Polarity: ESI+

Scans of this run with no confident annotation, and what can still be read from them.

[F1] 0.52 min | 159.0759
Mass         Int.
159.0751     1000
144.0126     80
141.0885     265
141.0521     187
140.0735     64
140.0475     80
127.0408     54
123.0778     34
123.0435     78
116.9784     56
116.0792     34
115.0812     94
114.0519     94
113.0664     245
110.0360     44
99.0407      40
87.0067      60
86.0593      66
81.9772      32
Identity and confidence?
Ion formula probably C6H11N2O3+. A better scan would help confirm this.

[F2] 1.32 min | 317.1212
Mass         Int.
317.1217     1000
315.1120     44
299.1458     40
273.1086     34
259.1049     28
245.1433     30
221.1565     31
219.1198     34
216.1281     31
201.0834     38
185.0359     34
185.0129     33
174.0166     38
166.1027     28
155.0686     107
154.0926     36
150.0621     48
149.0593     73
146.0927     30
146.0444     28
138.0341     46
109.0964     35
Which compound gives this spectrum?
Neutral losses: C6H10O5 to 155.0686. Fragments with one fitting formula: 146.0444 C5H8NO4+.

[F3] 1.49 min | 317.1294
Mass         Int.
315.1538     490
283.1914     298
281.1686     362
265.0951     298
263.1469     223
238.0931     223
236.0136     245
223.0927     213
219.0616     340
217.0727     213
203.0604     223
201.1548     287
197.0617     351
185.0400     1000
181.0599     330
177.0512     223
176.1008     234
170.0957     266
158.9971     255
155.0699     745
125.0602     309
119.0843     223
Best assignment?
Fragments with one fitting formula: 170.0957 C12H12N+.

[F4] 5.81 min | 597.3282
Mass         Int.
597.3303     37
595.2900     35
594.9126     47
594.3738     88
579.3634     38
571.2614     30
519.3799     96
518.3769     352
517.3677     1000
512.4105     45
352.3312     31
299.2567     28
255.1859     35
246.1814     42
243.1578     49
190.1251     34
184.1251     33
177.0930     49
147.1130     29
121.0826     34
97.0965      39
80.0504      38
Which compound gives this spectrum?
Tentatively CCCCCCCCCCCCOCCOCCOCCOCCOCCOCCOCCOS(=O)(=O)O or a related isomer (C26H54O11S, [M+Na]+). Class: Organic sulfuric acids and derivatives. A better scan would help confirm this. Estimated probability 0.67.
Chance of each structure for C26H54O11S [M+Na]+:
- CCCCCCCCCCCCOCCOCCOCCOCCOCCOCCOCCOS(=O)(=O)O: 0.67
- other: 0.33
Peaks:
- 177.0930 C8H17O2S+
- 243.1578 C13H23O4+
- 517.3677 C26H54NaO8+
- 597.3303 C26H54NaO11S+ (precursor)

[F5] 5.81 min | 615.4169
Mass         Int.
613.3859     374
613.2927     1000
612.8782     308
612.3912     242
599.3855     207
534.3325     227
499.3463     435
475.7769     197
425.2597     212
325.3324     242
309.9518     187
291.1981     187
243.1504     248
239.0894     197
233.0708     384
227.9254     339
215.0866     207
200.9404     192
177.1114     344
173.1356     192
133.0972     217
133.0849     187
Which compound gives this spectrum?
Fragments with one fitting formula: 133.0972 C5H13N2O2+.

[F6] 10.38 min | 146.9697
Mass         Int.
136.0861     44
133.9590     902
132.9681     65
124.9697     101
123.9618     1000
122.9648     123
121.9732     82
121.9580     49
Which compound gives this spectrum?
Likely inorganic or metal-containing ion. Estimated probability 0.80.
